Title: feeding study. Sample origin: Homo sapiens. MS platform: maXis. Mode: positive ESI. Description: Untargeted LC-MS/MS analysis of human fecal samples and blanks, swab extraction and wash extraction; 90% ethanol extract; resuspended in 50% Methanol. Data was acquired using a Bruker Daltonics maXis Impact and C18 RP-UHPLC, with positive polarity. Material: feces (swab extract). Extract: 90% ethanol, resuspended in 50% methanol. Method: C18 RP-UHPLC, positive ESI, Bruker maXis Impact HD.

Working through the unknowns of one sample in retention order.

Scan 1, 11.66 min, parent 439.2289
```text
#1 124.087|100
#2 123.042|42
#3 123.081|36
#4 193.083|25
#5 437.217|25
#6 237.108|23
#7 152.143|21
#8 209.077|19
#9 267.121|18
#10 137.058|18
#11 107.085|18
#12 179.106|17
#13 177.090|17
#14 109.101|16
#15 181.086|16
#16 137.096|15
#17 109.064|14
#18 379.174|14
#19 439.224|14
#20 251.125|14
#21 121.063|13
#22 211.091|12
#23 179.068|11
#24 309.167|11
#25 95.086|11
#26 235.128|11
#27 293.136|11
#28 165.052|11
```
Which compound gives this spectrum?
By mass alone: 152.143 C10H18N+, 109.101 C8H13+, 107.085 C8H11+, 95.086 C7H11+.

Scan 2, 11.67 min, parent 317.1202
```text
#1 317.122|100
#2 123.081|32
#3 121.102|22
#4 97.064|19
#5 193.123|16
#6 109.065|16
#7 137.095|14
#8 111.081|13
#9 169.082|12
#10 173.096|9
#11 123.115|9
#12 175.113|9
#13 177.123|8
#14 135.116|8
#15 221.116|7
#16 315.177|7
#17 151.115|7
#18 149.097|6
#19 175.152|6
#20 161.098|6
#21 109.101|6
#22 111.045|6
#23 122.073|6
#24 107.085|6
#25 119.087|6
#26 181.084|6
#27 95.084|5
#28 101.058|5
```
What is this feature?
By mass alone: 149.097 C10H13O+, 135.116 C10H15+, 121.102 C9H13+, 111.081 C7H11O+, 111.045 C6H7O2+, 109.101 C8H13+, 107.085 C8H11+.

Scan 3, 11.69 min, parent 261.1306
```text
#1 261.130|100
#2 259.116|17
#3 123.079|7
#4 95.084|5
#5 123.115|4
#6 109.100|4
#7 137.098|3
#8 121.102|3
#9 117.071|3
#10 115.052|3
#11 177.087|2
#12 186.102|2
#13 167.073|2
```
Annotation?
By mass alone: 121.102 C9H13+, 117.071 C9H9+. Formula candidates: C10H22NaO6+ 0.12.

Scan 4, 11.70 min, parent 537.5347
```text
#1 282.279|100 C18H36NO+
#2 283.282|22
#3 281.295|19 C18H37N2+
#4 299.305|18 C18H39N2O+
#5 300.308|5
#6 123.080|4
#7 124.087|3
#8 123.041|3
#9 537.536|3 C34H69N2O2+ precursor
#10 193.085|2
#11 165.089|2
#12 284.285|2
```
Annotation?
[M+H]+ of C34H68N2O2; a weak lead is N-[2-(hexadecanoylamino)ethyl]hexadecanamide, CCCCCCCCCCCCCCCC(=O)NCCNC(=O)CCCCCCCCCCCCCCC or something close to it. Likely class: Fatty Acyls. (p = 0.66).
Ranked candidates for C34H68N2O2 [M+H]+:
- N-[2-(hexadecanoylamino)ethyl]hexadecanamide, CCCCCCCCCCCCCCCC(=O)NCCNC(=O)CCCCCCCCCCCCCCC: 66%
- other: 34%

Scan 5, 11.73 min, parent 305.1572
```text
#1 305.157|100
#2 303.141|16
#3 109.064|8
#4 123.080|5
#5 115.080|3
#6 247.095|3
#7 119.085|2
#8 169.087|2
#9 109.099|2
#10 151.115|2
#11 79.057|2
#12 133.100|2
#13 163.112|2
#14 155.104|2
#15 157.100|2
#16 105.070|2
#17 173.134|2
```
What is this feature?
By mass alone: 163.112 C11H15O+, 119.085 C9H11+, 105.070 C8H9+. Formula candidates: C12H26NaO7+ 0.28.

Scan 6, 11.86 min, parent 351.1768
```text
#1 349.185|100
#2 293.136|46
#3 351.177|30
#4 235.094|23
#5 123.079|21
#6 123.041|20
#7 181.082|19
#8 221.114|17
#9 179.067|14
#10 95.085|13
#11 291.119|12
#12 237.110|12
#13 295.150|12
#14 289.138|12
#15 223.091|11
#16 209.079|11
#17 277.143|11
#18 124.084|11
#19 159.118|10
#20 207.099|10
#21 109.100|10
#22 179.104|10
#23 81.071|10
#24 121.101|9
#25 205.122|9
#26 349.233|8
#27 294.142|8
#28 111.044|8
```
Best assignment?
By mass alone: 121.101 C9H13+, 95.085 C7H11+.

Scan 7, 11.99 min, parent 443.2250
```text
#1 123.042|100 C5H8NaO2+
#2 255.121|54 C11H20NaO5+
#3 237.109|51 C11H18NaO4+
#4 197.077|49 C8H14NaO4+
#5 183.064|43 C7H12NaO4+
#6 195.099|37 C9H16NaO3+
#7 181.084|37 C8H14NaO3+
#8 124.086|35
#9 137.058|35 C6H10NaO2+
#10 251.125|33 C12H20NaO4+
#11 209.079|30 C9H14NaO4+
#12 223.094|30 C10H16NaO4+
#13 443.224|25 C20H36NaO9+ precursor
#14 179.066|23
#15 123.079|22
#16 193.083|21 C9H14NaO3+
#17 295.157|21
#18 165.052|19 C7H10NaO3+
#19 139.073|19 C6H12NaO2+
#20 177.089|18 C9H14NaO2+
#21 121.065|17 C8H9O+
#22 293.135|16 C14H22NaO5+
#23 151.073|15 C7H12NaO2+
#24 164.081|14
#25 95.085|14 C7H11+
#26 441.240|13
#27 197.113|13
#28 311.146|13 C14H24NaO6+
```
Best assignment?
Ion formula probably C20H36NaO9+. A better scan would help confirm this. (p = 0.68)

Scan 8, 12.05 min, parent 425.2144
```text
#1 237.110|100 C11H18NaO4+
#2 193.085|59 C11H13O3+
#3 123.041|58 C5H8NaO2+
#4 295.151|57 C14H24NaO5+
#5 183.063|51 C7H12NaO4+
#6 425.216|42 C20H34NaO8+ precursor
#7 179.068|41 C8H12NaO3+
#8 255.120|40 C11H20NaO5+
#9 181.085|39
#10 195.100|38 C9H16NaO3+
#11 124.087|37
#12 423.233|37
#13 307.155|29 C17H23O5+
#14 267.118|29
#15 235.130|27 C12H20NaO3+
#16 293.137|26 C14H22NaO5+
#17 221.118|25 C13H17O3+
#18 251.125|25 C12H20NaO4+
#19 177.089|25 C9H14NaO2+
#20 223.094|24 C10H16NaO4+
#21 253.142|20
#22 423.201|20
#23 123.079|18
#24 209.078|18 C9H14NaO4+
#25 165.052|16 C7H10NaO3+
#26 163.074|16 C8H12NaO2+
#27 203.103|16
#28 351.178|15
```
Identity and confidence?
C20H34NaO8+; most likely C20H34O8 as [M+Na]+. No structure assigned. A better scan would help confirm this. (p = 0.83)

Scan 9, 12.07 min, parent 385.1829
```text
#1 255.120|100 C11H20NaO5+
#2 123.041|77 C5H8NaO2+
#3 183.064|52 C7H12NaO4+
#4 181.083|52 C8H14NaO3+
#5 237.108|34 C11H18NaO4+
#6 197.079|30 C8H14NaO4+
#7 137.058|22 C6H10NaO2+
#8 123.081|21
#9 121.061|21
#10 165.051|19 C7H10NaO3+
#11 179.069|18 C8H12NaO3+
#12 253.105|16 C11H18NaO5+
#13 383.200|16
#14 195.098|14 C9H16NaO3+
#15 311.147|14
#16 221.111|13
#17 193.083|13 C9H14NaO3+
#18 223.094|12 C10H16NaO4+
#19 138.066|12
#20 125.021|11 C4H6NaO3+
#21 211.097|11 C11H15O4+
#22 139.072|11 C6H12NaO2+
#23 163.075|10 C10H11O2+
#24 251.125|10 C12H20NaO4+
#25 295.155|9 C16H23O5+
#26 109.066|9 C7H9O+
#27 95.049|8 C6H7O+
#28 383.275|8
```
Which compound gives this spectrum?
Ion formula probably C17H30NaO8+. (p = 0.60)

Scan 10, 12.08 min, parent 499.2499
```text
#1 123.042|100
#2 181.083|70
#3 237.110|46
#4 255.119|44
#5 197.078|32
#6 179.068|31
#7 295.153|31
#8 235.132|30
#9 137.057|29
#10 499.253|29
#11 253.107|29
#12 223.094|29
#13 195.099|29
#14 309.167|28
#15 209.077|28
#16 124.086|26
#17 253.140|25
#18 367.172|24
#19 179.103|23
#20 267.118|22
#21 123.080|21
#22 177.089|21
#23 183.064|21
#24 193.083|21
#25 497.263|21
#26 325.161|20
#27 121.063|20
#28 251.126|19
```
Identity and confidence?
Formula candidates: C23H40NaO10+ 0.10.

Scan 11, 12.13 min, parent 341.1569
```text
#1 209.077|100 C9H14NaO4+
#2 183.063|42 C7H12NaO4+
#3 341.158|28 C15H26NaO7+ precursor
#4 123.043|23
#5 339.177|19
#6 197.077|18
#7 339.146|16
#8 255.121|15 C11H20NaO5+
#9 181.082|13 C8H14NaO3+
#10 211.092|12
#11 193.084|12 C9H14NaO3+
#12 163.073|11 C8H12NaO2+
#13 163.111|10 C11H15O+
#14 123.080|10
#15 311.112|10 C13H20NaO7+
#16 97.065|10 C6H9O+
#17 237.108|10
#18 165.053|9 C7H10NaO3+
#19 251.127|9
#20 165.089|9 C8H14NaO2+
#21 137.093|8 C7H14NaO+
#22 137.062|8
#23 139.075|8 C8H11O2+
#24 95.086|7 C7H11+
#25 147.117|7 C11H15+
#26 210.079|7
#27 135.080|7 C9H11O+
#28 207.100|7 C10H16NaO3+
```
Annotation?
Ion formula probably C15H26NaO7+. This spectrum alone may not be enough to confirm it. (p = 0.68)

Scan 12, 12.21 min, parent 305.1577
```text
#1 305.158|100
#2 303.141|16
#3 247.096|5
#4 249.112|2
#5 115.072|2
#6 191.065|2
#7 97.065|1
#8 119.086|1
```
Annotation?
By mass alone: 119.086 C9H11+, 97.065 C6H9O+.

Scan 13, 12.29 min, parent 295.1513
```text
#1 237.110|100 C11H18NaO4+
#2 179.068|88 C8H12NaO3+
#3 295.152|45 C14H24NaO5+ precursor
#4 235.094|29 C11H16NaO4+
#5 195.098|29 C9H16NaO3+
#6 207.099|29 C10H16NaO3+
#7 123.042|28 C5H8NaO2+
#8 293.135|28
#9 235.131|19 C12H20NaO3+
#10 293.176|15
#11 123.079|13
#12 221.116|12
#13 238.111|11
#14 183.065|11 C9H11O4+
#15 165.085|10
#16 277.105|9
#17 119.087|9 C9H11+
#18 223.094|7 C10H16NaO4+
#19 179.104|7 C9H16NaO2+
#20 95.049|7 C6H7O+
#21 233.113|7
#22 159.111|7
#23 181.081|7
#24 121.059|6
#25 180.069|6
#26 239.115|6
#27 265.104|6 C12H18NaO5+
#28 125.021|6 C4H6NaO3+
```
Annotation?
Ion formula probably C14H24NaO5+. (p = 0.80).
Ranked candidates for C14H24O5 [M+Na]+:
- 1,2-bis[(4S)-2,2-dimethyl-1,3-dioxolan-4-yl]but-3-en-2-ol, C=CC(O)(CC1COC(C)(C)O1)C1COC(C)(C)O1: 16%
- other: 84%

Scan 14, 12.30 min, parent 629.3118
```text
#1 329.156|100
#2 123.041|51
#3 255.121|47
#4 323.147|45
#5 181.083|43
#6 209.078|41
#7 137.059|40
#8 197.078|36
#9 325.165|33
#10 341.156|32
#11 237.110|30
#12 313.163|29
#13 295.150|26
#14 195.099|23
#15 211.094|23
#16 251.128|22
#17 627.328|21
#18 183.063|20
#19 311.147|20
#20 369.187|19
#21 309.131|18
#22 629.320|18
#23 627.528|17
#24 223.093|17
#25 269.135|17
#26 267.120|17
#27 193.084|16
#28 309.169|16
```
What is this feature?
Formula candidates: C29H50NaO13+ 0.09.

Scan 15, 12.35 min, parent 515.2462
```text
#1 123.041|100
#2 195.099|66 C7H11N6O+
#3 181.083|64
#4 255.117|54
#5 193.084|51 C7H9N6O+
#6 197.077|47 C5H13N2O6+
#7 137.056|46
#8 237.110|45
#9 209.079|43 C7H9N6O2+
#10 267.123|35
#11 183.061|32
#12 295.151|30
#13 235.131|30
#14 311.145|29
#15 513.259|29
#16 179.066|28
#17 223.093|28
#18 121.062|28 C6H7N3+•
#19 179.103|28
#20 251.124|27
#21 221.116|25 C13H17O3+
#22 283.113|23
#23 309.128|22
#24 177.088|21
#25 325.160|21
#26 269.138|20
#27 152.143|19 C10H18N+
#28 165.051|19
```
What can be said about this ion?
Ion formula probably C21H35N6O9+. This spectrum alone may not be enough to confirm it. (p = 0.76)

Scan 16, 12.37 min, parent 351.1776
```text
#1 349.183|100
#2 351.177|56 C17H28NaO6+ precursor
#3 293.136|41 C14H22NaO5+
#4 235.095|35 C11H16NaO4+
#5 223.092|29
#6 123.042|27 C5H8NaO2+
#7 291.123|24
#8 221.113|23
#9 291.157|20 C15H24NaO4+
#10 295.152|19 C14H24NaO5+
#11 193.081|18
#12 237.109|18 C11H18NaO4+
#13 181.083|17 C8H14NaO3+
#14 265.141|16 C13H22NaO4+
#15 235.127|15
#16 183.062|15 C7H12NaO4+
#17 177.091|13 C11H13O2+
#18 179.068|13 C8H12NaO3+
#19 209.077|13 C9H14NaO4+
#20 249.146|12 C13H22NaO3+
#21 233.110|10
#22 251.127|9
#23 137.096|9 C9H13O+
#24 121.063|9 C6H10NaO+
#25 191.070|8 C11H11O3+
#26 293.174|8
#27 179.104|8 C9H16NaO2+
#28 195.064|8
```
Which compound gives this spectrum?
C17H28NaO6+; most likely C17H28O6 as [M+Na]+. No structure assigned. A better scan would help confirm this. (p = 0.80)

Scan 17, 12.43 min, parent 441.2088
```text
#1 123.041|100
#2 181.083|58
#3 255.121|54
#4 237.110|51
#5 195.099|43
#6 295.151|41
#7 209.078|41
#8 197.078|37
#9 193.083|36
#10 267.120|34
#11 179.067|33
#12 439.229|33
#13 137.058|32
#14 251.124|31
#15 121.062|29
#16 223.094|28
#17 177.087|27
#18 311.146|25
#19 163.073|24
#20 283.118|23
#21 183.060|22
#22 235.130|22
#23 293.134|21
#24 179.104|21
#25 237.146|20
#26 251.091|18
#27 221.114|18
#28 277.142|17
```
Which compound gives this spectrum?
Precursor loses C6H10O4 to 295.151.

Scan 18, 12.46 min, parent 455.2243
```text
#1 209.077|100 C9H14NaO4+
#2 123.042|82 C5H8NaO2+
#3 267.120|50 C12H20NaO5+
#4 223.095|43 C10H16NaO4+
#5 137.058|38 C6H10NaO2+
#6 255.120|38 C11H20NaO5+
#7 195.098|38 C9H16NaO3+
#8 237.109|37 C11H18NaO4+
#9 453.211|34
#10 179.067|33 C8H12NaO3+
#11 193.083|31 C9H14NaO3+
#12 455.225|30 C21H36NaO9+ precursor
#13 251.088|29 C11H16NaO5+
#14 235.129|28 C12H20NaO3+
#15 197.079|28 C8H14NaO4+
#16 181.084|27 C8H14NaO3+
#17 207.100|25 C10H16NaO3+
#18 251.126|24 C12H20NaO4+
#19 177.088|23 C9H14NaO2+
#20 283.113|22
#21 253.139|22
#22 249.109|21 C12H18NaO4+
#23 125.022|20 C4H6NaO3+
#24 253.105|20 C11H18NaO5+
#25 311.146|19 C14H24NaO6+
#26 183.062|18 C7H12NaO4+
#27 123.080|18
#28 295.159|18
```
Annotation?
C21H36NaO9+; most likely C21H36O9 as [M+Na]+. No structure assigned. A better scan would help confirm this. (p = 0.79)

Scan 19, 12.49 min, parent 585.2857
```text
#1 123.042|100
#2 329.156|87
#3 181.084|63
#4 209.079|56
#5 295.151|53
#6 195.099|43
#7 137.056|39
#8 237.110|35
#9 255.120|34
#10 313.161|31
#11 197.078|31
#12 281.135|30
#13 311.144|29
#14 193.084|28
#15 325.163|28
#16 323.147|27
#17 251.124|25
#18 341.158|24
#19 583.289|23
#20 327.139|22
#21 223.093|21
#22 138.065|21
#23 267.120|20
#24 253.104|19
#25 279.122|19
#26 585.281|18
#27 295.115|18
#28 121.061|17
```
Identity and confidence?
Formula candidates: C27H46NaO12+ 0.09.
